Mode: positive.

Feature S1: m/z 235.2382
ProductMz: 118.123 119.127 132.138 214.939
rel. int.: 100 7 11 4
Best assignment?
Possibly a dimer of the ion at 118.123. Fragments with one fitting formula: 132.138 C7H18NO+, 118.123 C6H16NO+. Observed at 110 s. Energy setting: 30.

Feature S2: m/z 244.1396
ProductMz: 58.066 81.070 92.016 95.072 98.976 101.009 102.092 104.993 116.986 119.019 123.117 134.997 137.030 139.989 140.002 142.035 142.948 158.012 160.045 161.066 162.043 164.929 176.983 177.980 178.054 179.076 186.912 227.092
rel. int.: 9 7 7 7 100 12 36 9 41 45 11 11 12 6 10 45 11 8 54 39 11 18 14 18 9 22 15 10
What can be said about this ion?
Not annotated. The spectrum may be mixed. Observed at 111 s. Energy setting: 30.

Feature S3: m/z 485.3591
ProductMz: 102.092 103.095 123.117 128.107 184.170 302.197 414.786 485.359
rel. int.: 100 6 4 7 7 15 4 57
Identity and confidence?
Ranked ion formulas (unconfirmed): C26H49N2O6+ 0.16. Fragments with one fitting formula: 102.092 C5H12NO+. Observed at 112 s. Energy setting: 30.

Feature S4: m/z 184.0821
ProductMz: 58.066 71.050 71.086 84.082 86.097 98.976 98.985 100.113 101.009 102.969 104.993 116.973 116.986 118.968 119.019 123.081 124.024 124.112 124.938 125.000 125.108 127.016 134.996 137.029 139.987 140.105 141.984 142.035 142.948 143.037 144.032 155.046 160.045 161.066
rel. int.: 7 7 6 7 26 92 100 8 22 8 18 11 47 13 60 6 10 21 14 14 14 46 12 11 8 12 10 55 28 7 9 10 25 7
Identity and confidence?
Mass differences fit C3H6 to 142.035. Observed at 112 s. Energy setting: 30.

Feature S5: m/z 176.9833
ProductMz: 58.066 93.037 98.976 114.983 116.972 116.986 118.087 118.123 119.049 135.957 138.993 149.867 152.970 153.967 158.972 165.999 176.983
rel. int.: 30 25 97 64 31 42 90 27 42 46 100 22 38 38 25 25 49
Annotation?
No confident match or formula. The spectrum may be mixed. Observed at 113 s. Energy setting: 30.

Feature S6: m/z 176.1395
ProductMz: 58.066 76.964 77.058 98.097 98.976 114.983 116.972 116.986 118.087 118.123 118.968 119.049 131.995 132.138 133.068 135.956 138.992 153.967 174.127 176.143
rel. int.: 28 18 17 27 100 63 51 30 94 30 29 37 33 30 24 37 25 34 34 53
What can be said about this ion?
Fragments with one fitting formula: 118.123 C6H16NO+, 118.087 C5H12NO2+, 98.097 C6H12N+. The spectrum may be mixed. Observed at 114 s. Energy setting: 30.

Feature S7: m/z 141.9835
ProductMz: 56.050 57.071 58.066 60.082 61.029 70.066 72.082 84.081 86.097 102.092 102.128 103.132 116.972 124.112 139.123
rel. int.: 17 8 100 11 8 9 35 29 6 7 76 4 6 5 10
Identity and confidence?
No confident match or formula. The spectrum may be mixed. Observed at 114 s. Energy setting: 30.

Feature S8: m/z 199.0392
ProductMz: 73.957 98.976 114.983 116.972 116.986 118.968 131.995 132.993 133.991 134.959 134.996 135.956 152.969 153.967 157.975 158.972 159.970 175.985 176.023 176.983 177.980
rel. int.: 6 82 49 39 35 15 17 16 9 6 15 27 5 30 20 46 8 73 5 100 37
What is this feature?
Likely inorganic or metal-containing ion. Estimated probability 0.80. The spectrum may be mixed. Observed at 114 s. Energy setting: 30.

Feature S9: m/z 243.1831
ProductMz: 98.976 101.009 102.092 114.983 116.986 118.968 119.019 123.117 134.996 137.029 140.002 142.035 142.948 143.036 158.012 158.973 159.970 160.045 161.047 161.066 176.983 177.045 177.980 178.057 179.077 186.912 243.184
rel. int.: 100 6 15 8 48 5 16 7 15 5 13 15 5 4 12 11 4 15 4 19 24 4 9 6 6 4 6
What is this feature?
Fragments with one fitting formula: 123.117 C9H15+, 102.092 C5H12NO+. Observed at 114 s. Energy setting: 30.

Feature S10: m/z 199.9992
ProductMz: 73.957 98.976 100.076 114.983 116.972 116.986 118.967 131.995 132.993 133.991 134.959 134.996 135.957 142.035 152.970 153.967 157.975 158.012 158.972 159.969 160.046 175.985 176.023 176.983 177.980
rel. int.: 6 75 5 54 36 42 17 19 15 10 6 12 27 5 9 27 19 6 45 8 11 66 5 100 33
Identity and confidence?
Likely inorganic or metal-containing ion. Estimated probability 0.80. Observed at 116 s. Energy setting: 30.

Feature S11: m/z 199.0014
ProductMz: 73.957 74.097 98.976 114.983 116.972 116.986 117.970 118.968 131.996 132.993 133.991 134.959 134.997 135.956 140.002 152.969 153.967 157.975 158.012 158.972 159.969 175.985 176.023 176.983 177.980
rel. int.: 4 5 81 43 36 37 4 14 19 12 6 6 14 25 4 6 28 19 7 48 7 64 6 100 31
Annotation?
Likely inorganic or metal-containing ion. Estimated probability 0.80. Observed at 116 s. Energy setting: 30.

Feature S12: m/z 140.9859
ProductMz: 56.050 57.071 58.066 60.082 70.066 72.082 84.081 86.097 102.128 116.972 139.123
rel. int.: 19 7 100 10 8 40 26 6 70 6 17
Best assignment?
No confident match or formula. The spectrum may be mixed. Observed at 118 s. Energy setting: 30.

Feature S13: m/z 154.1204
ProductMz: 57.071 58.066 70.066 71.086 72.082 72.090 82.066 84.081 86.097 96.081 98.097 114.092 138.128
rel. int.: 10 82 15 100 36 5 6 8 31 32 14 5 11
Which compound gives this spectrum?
Ion C7H17NNaO+, likely [M+Na]+ of C7H17NO; structure open. Another ion of the same compound would help confirm this. Estimated probability 0.70. The spectrum may be mixed. Observed at 118 s. Energy setting: 30.
Annotated peaks: m/z 98.097 C6H12N+ | m/z 86.097 C5H12N+ | m/z 84.081 C5H10N+ | m/z 72.082 C4H10N+ | m/z 71.086 C5H11+ | m/z 70.066 C4H8N+ | m/z 58.066 C3H8N+ | m/z 57.071 C4H9+

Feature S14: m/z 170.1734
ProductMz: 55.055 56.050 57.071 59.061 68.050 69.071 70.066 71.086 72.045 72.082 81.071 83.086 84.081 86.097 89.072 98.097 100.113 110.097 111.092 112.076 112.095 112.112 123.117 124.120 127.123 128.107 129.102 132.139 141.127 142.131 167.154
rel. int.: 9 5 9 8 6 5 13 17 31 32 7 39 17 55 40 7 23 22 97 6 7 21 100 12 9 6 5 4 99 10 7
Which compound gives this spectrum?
No confident match or formula. The spectrum may be mixed. Observed at 122 s. Energy setting: 30.

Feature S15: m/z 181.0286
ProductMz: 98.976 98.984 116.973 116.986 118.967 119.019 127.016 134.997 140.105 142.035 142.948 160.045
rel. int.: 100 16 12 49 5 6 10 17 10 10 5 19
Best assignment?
Probably not a sample metabolite as such: calcium adduct ion, CaC6H9N2O2+. Estimated probability 0.68. Observed at 123 s. Energy setting: 30.

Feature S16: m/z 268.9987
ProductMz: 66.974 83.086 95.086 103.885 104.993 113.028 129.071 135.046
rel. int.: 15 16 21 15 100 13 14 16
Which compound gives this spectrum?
Probably not a sample metabolite as such: salt cluster ion, C6H9O6Na4+. A better scan would help confirm this. Estimated probability 0.95. The spectrum may be mixed. Observed at 124 s. Energy setting: 30.

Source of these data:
Sample origin: Homo sapiens
MS platform: Thermo Q Exactive Orbitrap
Study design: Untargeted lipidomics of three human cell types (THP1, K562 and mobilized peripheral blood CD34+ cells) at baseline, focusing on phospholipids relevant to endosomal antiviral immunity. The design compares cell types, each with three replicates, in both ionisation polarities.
Strain: mobilized peripheral blood CD34+ cells
Material: cultured cells
This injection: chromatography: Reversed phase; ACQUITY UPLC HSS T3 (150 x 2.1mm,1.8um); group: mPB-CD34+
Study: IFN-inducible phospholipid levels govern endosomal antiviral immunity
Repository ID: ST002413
